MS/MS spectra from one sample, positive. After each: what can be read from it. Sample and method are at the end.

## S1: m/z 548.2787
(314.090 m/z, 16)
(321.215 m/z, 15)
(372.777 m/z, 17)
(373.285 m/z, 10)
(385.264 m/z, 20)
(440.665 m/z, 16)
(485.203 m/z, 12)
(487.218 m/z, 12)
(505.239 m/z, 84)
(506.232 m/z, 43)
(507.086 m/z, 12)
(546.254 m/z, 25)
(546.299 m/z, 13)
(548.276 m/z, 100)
Ion formula probably C27H44NNaO7P+. This ion alone may not settle the call. It comes off at 4.2 min.

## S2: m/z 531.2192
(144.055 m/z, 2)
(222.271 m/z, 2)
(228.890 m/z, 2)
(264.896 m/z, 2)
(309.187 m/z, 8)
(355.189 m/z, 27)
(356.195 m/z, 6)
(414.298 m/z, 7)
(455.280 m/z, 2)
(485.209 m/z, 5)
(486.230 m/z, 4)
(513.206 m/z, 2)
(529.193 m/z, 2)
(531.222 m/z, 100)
Ion formula probably C26H36NaO10+. It comes off at 3.8 min.
Peak assignments: m/z 309.187 C21H25O2+; m/z 355.189 C20H28NaO4+ (C6H8O6 lost); m/z 485.209 C25H34NaO8+ (CH2O2 lost); m/z 513.206 C26H34NaO9+ (H2O lost); m/z 531.222 C26H36NaO10+ precursor

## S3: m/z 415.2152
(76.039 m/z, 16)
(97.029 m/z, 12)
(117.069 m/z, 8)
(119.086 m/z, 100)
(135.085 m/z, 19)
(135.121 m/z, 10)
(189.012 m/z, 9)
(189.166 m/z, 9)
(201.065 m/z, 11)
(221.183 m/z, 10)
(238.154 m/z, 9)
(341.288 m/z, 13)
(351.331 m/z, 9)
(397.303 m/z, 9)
Ion formula probably C24H31O6+. A better scan would help confirm this. It comes off at 4.1 min.
Peak assignments: m/z 97.029 C5H5O2+; m/z 117.069 C9H9+; m/z 119.086 C9H11+

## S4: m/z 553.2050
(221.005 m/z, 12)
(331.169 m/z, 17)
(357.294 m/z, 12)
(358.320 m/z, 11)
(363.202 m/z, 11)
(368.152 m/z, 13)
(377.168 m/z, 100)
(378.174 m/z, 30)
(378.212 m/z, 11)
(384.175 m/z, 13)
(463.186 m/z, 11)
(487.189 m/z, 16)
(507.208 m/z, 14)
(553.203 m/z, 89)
Neutral losses: C6H8O6 to 377.168. Ranked ion formulas (unconfirmed): C25H33N2O12+ 0.17. It comes off at 3.8 min.

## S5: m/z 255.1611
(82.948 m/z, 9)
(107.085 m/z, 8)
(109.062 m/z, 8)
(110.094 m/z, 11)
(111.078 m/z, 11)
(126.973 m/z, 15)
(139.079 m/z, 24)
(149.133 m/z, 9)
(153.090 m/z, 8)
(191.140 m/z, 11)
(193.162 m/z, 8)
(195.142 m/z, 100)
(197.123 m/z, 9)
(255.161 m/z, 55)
Ion formula probably C14H23O4+. A better scan would help confirm this. Some main peaks are unassigned, so the spectrum may be mixed. It comes off at 3.7 min.

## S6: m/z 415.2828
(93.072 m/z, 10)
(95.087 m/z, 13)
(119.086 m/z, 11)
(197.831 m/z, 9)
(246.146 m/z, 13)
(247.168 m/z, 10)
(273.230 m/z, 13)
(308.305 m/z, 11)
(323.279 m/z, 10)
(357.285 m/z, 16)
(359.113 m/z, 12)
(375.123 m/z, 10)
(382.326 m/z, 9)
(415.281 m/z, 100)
Ion formula probably C24H40NaO4+. A better scan would help confirm this. It comes off at 4.1 min.

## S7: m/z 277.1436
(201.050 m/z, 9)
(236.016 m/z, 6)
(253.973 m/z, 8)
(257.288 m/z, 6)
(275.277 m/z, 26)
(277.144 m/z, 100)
Ion formula C14H22NaO4+; adduct and structure open. This ion alone may not settle the call. It comes off at 3.7 min.

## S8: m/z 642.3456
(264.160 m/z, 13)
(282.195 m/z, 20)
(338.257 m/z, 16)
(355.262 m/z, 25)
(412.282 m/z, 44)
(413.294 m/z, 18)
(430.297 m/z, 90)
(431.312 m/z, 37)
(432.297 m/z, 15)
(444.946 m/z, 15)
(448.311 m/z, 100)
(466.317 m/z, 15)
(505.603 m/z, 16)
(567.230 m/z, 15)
Ion formula probably C32H52NO12+. It comes off at 3.2 min.
Peak assignments: m/z 264.160 C15H22NO3+; m/z 338.257 C16H36NO6+; m/z 355.262 C24H35O2+; m/z 412.282 C26H38NO3+; m/z 430.297 C26H40NO4+; m/z 431.312 C27H43O4+; m/z 432.297 C22H42NO7+; m/z 448.311 C26H42NO5+ (C6H10O7 lost); m/z 466.317 C26H44NO6+ (C6H8O6 lost)
Chance of each structure for C32H51NO12 [M+H]+: CC(CCC(=O)NCC(=O)O)C1CCC2C3C(O)CC4CC(OC5OC(C(=O)O)C(O)C(O)C5O)CCC4(C)C3CC(O)C12C (0.39); other (0.61)

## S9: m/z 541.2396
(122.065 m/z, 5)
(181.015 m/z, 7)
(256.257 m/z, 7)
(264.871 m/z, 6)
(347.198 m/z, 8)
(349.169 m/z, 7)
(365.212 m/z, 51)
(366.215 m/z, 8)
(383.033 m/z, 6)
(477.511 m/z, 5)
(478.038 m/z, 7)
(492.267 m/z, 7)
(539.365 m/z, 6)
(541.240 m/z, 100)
Ion formula probably C28H38NaO9+. It comes off at 4.3 min.

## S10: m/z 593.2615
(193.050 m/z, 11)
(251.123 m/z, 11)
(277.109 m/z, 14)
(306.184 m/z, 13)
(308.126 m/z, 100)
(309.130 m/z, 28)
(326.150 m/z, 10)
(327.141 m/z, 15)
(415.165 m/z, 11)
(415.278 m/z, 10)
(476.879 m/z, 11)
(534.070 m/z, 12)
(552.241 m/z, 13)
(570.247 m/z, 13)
Ion formula probably C36H37N2O6+. A better scan would help confirm this. It comes off at 3.9 min.
Peak assignments: m/z 193.050 C10H9O4+; m/z 251.123 C9H19N2O6+; m/z 277.109 C15H17O5+; m/z 306.184 C21H24NO+; m/z 308.126 C19H18NO3+; m/z 327.141 C23H19O2+; m/z 552.241 C34H34NO6+ (C2H3N lost)

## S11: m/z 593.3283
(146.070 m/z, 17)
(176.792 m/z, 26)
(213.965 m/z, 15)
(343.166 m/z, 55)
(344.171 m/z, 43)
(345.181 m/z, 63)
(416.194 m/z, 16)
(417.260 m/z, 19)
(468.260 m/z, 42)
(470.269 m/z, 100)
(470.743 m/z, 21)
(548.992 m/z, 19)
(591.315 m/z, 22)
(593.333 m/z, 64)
C33H45N4O6+; most likely C33H44N4O6 as [M+H]+. No structure assigned. A better scan would help confirm this. It comes off at 3.1 min.
Peak assignments: m/z 146.070 C8H8N3+; m/z 468.260 C30H34N3O2+ (C3H11NO4 lost); m/z 593.333 C33H45N4O6+ precursor
Chance of each structure for C33H44N4O6 [M+H]+: CCC1=C(C)C(=O)NC1CC1=NC(=Cc2[nH]c(CC3NC(=O)C(CC)C3C)c(C)c2CCC(=O)O)C(CCC(=O)O)=C1C (in silico) (0.10); CCC=C(C)C(Cc1[nH]c(C=C2N=C(CC3NC(=O)C(C)=C3CC)C(C)=C2CCC(=O)O)c(CCC(=O)O)c1C)NC=O (0.03); other (0.87)

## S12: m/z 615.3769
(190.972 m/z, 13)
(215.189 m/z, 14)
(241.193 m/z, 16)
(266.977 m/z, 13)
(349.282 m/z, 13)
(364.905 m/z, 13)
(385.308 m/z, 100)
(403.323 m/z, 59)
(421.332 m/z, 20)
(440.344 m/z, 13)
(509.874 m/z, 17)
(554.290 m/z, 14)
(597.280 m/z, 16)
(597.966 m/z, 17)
Ion formula C32H55O11+; adduct and structure open. A better scan would help confirm this. It comes off at 3.4 min.

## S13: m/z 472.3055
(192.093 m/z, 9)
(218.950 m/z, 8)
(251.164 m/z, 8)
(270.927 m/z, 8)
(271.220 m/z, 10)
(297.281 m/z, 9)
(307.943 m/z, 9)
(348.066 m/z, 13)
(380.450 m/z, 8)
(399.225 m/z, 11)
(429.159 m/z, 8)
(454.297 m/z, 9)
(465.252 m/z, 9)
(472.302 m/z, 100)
Ion formula C26H43NNaO5+; adduct and structure open. This ion alone may not settle the call. It comes off at 3.8 min.

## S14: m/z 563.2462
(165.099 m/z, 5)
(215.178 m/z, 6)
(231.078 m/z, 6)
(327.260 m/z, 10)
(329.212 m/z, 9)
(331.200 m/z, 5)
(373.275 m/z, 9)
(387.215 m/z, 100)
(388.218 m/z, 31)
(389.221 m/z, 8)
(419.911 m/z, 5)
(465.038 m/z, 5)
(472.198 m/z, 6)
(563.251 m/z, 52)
Ion formula probably C27H40NaO11+. It comes off at 3.5 min.
Peak assignments: m/z 331.200 C22H28NaO+; m/z 387.215 C21H32NaO5+ (C6H8O6 lost); m/z 563.251 C27H40NaO11+ precursor

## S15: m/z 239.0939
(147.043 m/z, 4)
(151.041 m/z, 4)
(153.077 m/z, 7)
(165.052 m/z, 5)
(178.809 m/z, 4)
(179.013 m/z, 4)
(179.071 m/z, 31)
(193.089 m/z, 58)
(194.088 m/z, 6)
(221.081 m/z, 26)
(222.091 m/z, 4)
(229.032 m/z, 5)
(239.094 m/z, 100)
Ion formula C12H15O5+; adduct and structure open. A better scan would help confirm this. It comes off at 2.7 min.

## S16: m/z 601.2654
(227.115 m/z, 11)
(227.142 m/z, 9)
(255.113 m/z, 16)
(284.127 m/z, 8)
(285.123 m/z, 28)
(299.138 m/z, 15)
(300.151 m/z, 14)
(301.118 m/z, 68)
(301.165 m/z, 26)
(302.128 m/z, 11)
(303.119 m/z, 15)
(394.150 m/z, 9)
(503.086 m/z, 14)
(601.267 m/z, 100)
C33H37N4O7+; most likely C33H36N4O7 as [M+H]+. No structure assigned. Likely class: Tetrapyrroles and derivatives. A better scan would help confirm this. It comes off at 2.9 min.
Peak assignments: m/z 227.142 C16H19O+; m/z 255.113 C15H15N2O2+; m/z 285.123 C16H17N2O3+; m/z 300.151 C20H18N3+; m/z 301.118 C16H17N2O4+; m/z 302.128 C19H16N3O+; m/z 601.267 C33H37N4O7+ precursor

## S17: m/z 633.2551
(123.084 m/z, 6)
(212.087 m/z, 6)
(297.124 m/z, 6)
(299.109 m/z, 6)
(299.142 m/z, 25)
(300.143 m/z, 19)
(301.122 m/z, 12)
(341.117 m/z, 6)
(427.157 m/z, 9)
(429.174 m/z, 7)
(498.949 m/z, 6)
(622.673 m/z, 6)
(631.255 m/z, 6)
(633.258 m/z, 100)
Ion formula probably C33H37N4O9+. The call may need more than this one scan. It comes off at 3.7 min.
Peak assignments: m/z 212.087 C5H14N3O6+; m/z 297.124 C17H17N2O3+; m/z 633.258 C33H37N4O9+ precursor

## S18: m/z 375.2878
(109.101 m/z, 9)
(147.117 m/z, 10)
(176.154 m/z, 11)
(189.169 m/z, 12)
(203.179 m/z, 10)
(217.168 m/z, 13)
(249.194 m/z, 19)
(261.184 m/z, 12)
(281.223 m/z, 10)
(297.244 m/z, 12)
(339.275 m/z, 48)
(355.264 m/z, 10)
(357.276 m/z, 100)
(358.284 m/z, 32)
Ion formula probably C24H39O3+. Likely class: Steroids and steroid derivatives. It comes off at 3.9 min.
Peak assignments: m/z 109.101 C8H13+; m/z 147.117 C11H15+; m/z 203.179 C15H23+ (C9H16O3 lost); m/z 261.184 C17H25O2+ (C7H14O lost); m/z 297.244 C18H33O3+ (C6H6 lost); m/z 357.276 C24H37O2+ (H2O lost)

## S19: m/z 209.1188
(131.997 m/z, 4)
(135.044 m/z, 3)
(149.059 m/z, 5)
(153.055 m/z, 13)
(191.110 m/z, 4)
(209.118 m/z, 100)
C12H17O3+; most likely C12H16O3 as [M+H]+. No structure assigned. It comes off at 3.8 min.
Peak assignments: m/z 135.044 C8H7O2+ (C4H10O lost); m/z 149.059 C9H9O2+ (C3H8O lost); m/z 153.055 C8H9O3+ (C4H8 lost); m/z 209.118 C12H17O3+ precursor
Chance of each structure for C12H16O3 [M+H]+: Primin, CCCCCC1=CC(=O)C=C(OC)C1=O (0.30); 1-(2-hydroxy-5-methoxyphenyl)pentan-1-one, CCCCC(=O)c1cc(OC)ccc1O (0.03); other (0.67)

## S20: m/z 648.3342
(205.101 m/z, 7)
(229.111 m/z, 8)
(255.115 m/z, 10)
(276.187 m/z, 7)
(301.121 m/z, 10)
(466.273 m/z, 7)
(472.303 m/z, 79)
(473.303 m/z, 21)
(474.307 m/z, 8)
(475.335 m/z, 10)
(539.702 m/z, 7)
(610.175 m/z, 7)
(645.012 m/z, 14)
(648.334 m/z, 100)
Ion formula probably C32H51NNaO11+. A better scan would help confirm this. It comes off at 3.5 min.
Peak assignments: m/z 472.303 C26H43NNaO5+ (C6H8O6 lost); m/z 475.335 C27H48NaO5+ (C5H3NO6 lost); m/z 648.334 C32H51NNaO11+ precursor

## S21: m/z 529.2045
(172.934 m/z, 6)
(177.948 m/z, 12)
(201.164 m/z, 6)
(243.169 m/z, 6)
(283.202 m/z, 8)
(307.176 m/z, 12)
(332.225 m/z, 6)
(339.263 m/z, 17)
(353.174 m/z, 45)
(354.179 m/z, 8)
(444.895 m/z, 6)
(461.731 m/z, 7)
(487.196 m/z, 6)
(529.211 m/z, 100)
Ion formula probably C26H34NaO10+. It comes off at 3.6 min.
Peak assignments: m/z 201.164 C15H21+; m/z 243.169 C15H24NaO+; m/z 283.202 C18H28NaO+; m/z 307.176 C14H27O7+; m/z 529.211 C26H34NaO10+ precursor

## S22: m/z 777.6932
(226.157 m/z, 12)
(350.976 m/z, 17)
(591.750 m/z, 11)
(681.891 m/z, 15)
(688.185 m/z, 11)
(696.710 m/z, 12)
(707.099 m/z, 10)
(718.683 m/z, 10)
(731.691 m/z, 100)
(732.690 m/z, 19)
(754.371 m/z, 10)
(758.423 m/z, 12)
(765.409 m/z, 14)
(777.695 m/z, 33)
Ion formula C47H94NaO6+; adduct and structure open. A better scan would help confirm this. It comes off at 3.4 min.
Peak assignments: m/z 731.691 C46H92NaO4+ (CH2O2 lost); m/z 777.695 C47H94NaO6+ precursor

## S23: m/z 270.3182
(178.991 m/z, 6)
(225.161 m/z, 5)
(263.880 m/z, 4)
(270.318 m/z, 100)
Ion formula probably C18H40N+. A better scan would help confirm this. It comes off at 4.1 min.

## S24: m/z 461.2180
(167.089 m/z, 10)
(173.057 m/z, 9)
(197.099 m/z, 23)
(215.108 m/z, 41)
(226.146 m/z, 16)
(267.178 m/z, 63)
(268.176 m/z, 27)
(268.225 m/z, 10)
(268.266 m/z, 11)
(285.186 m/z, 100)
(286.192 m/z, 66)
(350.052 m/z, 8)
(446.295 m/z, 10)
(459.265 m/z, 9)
Ion formula probably C25H33O8+. It comes off at 3.6 min.
Peak assignments: m/z 215.108 C14H15O2+; m/z 285.186 C19H25O2+ (C6H8O6 lost)

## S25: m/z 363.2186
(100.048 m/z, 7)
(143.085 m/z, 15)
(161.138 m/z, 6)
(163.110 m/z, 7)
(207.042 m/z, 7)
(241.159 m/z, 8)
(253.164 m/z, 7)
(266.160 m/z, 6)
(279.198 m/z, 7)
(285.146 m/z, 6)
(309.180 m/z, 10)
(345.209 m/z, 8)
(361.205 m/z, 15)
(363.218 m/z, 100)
Ion formula probably C21H31O5+. It comes off at 3.1 min.

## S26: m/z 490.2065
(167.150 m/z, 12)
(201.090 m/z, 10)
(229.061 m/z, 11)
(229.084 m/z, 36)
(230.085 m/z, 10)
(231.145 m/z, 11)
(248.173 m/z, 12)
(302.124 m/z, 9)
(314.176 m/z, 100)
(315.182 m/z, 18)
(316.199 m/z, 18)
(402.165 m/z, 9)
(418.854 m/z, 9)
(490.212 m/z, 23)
C25H32NO9+; most likely C25H31NO9 as [M+H]+. No structure assigned. Likely class: Organooxygen compounds. A better scan would help confirm this. It comes off at 3.2 min.
Peak assignments: m/z 201.090 C13H13O2+; m/z 229.084 C14H13O3+; m/z 302.124 C13H20NO7+ (C12H12O2 lost); m/z 314.176 C19H24NO3+ (C6H8O6 lost); m/z 490.212 C25H32NO9+ precursor
Chance of each structure for C25H31NO9 [M+H]+: COc1cc(C=CC=CC=CC(=O)N2CCCCC2)ccc1OC1OC(C(=O)O)C(O)C(O)C1O (in silico) (0.10); other (0.90)

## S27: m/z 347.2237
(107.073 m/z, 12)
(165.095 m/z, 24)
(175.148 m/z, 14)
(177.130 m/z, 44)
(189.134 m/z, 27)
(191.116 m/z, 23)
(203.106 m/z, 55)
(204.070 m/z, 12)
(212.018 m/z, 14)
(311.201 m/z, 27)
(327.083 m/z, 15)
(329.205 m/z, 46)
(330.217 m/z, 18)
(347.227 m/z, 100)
Neutral losses: 2 H2O to 311.201. It comes off at 3.5 min.

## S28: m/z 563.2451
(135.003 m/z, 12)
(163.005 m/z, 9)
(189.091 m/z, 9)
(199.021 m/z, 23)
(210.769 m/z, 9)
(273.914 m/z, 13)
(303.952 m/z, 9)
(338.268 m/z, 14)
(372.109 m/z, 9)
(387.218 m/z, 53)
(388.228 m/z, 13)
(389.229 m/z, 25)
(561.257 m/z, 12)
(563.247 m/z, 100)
Ion formula probably C27H40NaO11+. It comes off at 3.0 min.

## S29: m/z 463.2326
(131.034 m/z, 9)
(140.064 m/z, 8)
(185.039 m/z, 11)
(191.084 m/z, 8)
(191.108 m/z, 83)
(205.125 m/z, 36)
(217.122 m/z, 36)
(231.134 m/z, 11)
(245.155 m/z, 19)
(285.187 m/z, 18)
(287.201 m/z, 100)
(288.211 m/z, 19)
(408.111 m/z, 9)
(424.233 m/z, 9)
Ion formula probably C25H35O8+. It comes off at 4.1 min.
Peak assignments: m/z 131.034 C5H7O4+; m/z 191.084 C15H11+; m/z 191.108 C12H15O2+; m/z 205.125 C13H17O2+; m/z 217.122 C14H17O2+; m/z 245.155 C16H21O2+; m/z 285.187 C19H25O2+ (C6H10O6 lost); m/z 287.201 C19H27O2+ (C6H8O6 lost)

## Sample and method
Organism or sample type: Homo sapiens
Mass spectrometer: maXis
Study design: Human blood plasma was collected over time after a dose of probe drugs (omeprazole, dextromethorphan, caffeine, midazolam) before and after antibiotic treatment to test how the gut microbiome affects drug metabolism. The data also serve to test ion identity networking.
Preparation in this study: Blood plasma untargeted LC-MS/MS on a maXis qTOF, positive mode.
Sample metadata: material: blood plasma; clinical group: before antibiotics; treatment: probe drugs (omeprazole, dextromethorphan, caffeine, midazolam); time: 005 min after dosing; method: LC-MS/MS positive mode maXis
Dataset: INN - Drug Metabolism Blood
Repository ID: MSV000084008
